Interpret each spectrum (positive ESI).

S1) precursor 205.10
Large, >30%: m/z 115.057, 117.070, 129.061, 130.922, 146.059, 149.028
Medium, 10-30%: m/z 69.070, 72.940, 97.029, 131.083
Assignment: Reads as inorganic or metal-containing ion. A better scan would help confirm this. (p = 0.78). Retention time: 704 s.

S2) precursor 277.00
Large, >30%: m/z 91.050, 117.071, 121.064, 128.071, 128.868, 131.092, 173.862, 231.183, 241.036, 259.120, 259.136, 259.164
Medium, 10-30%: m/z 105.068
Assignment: Reads as inorganic or metal-containing ion. A better scan would help confirm this. (p = 0.78). Retention time: 704 s.

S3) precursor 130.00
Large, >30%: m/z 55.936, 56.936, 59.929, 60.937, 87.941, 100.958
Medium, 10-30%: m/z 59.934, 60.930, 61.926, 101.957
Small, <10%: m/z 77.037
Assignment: Reads as inorganic or metal-containing ion. (p = 0.80). Retention time: 704 s.

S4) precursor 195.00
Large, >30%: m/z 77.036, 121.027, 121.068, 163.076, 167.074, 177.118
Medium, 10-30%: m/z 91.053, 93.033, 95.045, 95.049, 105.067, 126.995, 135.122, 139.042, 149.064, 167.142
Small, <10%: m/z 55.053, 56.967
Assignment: No confident formula. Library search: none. Retention time: 704 s.

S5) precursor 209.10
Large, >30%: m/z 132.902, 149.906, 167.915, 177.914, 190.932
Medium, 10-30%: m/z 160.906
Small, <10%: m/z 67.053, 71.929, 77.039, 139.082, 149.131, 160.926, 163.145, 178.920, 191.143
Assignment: Reads as inorganic or metal-containing ion. (p = 0.80). Retention time: 704 s.

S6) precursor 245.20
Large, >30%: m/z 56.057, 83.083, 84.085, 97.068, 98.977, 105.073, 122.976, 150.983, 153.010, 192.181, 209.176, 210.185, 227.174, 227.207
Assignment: Reads as inorganic or metal-containing ion. A better scan would help confirm this. (p = 0.78). Retention time: 704 s.

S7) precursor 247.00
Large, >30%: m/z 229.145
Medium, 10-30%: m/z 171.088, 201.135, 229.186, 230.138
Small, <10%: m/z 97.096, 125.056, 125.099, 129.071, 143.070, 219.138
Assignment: No confident formula. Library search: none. Retention time: 704 s.

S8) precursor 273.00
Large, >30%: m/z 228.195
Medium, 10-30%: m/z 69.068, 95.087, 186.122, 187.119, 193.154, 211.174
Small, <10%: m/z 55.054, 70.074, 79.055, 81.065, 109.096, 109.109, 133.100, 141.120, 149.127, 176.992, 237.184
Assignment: Reads as inorganic or metal-containing ion. A better scan would help confirm this. (p = 0.78). Retention time: 704 s.

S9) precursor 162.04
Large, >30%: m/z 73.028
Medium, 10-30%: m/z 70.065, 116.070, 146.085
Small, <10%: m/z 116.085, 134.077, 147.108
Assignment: By mass alone: 73.028 C3H5O2+. No confident formula. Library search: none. Retention time: 705 s.

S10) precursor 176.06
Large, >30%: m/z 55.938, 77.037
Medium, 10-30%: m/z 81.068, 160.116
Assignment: Reads as inorganic or metal-containing ion. A better scan would help confirm this. (p = 0.78). Retention time: 705 s.

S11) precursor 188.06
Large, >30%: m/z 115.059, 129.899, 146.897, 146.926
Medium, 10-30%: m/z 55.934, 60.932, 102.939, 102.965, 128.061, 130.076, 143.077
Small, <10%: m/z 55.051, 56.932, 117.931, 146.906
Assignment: Reads as inorganic or metal-containing ion. A better scan would help confirm this. (p = 0.78). Retention time: 705 s.

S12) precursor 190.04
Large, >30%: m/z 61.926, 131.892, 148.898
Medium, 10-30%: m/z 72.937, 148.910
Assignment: Reads as inorganic or metal-containing ion. A better scan would help confirm this. (p = 0.78). Retention time: 705 s.

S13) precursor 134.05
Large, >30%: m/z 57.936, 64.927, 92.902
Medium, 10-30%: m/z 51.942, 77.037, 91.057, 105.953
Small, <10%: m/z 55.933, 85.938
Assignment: Reads as inorganic or metal-containing ion. (p = 0.80). Retention time: 705 s.

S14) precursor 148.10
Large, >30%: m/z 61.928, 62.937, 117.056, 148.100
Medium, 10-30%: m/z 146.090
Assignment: Reads as inorganic or metal-containing ion. A better scan would help confirm this. (p = 0.78). Retention time: 705 s.

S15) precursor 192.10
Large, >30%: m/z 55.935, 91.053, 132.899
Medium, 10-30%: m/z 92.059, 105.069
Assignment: Reads as inorganic or metal-containing ion. A better scan would help confirm this. (p = 0.78). Retention time: 705 s.

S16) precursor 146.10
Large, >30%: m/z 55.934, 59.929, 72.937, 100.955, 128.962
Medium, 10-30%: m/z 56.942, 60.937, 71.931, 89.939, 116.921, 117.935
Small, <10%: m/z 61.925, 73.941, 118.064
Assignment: Reads as inorganic or metal-containing ion. (p = 0.80). Retention time: 706 s.

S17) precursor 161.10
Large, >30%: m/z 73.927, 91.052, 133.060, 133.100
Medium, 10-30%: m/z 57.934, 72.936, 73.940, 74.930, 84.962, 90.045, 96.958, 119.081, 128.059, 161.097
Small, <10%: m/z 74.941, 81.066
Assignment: Reads as inorganic or metal-containing ion. A better scan would help confirm this. (p = 0.78). Retention time: 706 s.

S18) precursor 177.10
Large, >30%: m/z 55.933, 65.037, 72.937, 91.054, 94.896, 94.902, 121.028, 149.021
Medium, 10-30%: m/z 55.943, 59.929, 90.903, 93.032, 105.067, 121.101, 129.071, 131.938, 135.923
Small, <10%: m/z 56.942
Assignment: Reads as inorganic or metal-containing ion. A better scan would help confirm this. (p = 0.78). Retention time: 706 s.

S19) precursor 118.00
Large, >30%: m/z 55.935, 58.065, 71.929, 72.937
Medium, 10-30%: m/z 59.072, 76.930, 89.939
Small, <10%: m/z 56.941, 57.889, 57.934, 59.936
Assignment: Reads as inorganic or metal-containing ion. (p = 0.80). Retention time: 706 s.

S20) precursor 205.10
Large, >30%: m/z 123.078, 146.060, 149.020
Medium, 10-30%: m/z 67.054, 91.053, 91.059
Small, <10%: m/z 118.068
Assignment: Reads as inorganic or metal-containing ion. A better scan would help confirm this. (p = 0.78). Retention time: 706 s.

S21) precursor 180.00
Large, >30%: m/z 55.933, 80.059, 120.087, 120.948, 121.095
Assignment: Reads as inorganic or metal-containing ion. A better scan would help confirm this. (p = 0.78). Retention time: 706 s.

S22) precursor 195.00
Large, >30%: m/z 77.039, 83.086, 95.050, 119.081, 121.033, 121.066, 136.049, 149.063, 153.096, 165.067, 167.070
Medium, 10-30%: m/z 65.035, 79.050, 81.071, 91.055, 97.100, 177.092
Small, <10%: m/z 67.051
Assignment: No confident formula. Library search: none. Retention time: 707 s.

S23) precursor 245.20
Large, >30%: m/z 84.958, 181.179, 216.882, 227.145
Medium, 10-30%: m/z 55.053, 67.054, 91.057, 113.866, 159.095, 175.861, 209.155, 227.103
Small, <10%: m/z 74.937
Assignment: Reads as inorganic or metal-containing ion. A better scan would help confirm this. (p = 0.78). Retention time: 707 s.

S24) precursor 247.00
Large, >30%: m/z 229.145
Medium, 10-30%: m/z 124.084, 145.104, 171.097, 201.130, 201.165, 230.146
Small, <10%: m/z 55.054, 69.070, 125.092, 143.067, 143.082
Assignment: No confident formula. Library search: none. Retention time: 707 s.

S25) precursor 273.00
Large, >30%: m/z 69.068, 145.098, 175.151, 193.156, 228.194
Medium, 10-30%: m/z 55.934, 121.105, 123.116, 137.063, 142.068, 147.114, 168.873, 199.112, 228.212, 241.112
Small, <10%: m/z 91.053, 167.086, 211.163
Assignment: Reads as inorganic or metal-containing ion. A better scan would help confirm this. (p = 0.78). Retention time: 707 s.

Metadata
Organism: Mus musculus
MS platform: ABI Sciex 5600 TripleTOF
Preparation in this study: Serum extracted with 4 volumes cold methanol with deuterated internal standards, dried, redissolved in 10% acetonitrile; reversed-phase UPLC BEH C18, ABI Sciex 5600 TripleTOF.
Treatment: none (chow diet)
Genotype: wild type
Material: serum
This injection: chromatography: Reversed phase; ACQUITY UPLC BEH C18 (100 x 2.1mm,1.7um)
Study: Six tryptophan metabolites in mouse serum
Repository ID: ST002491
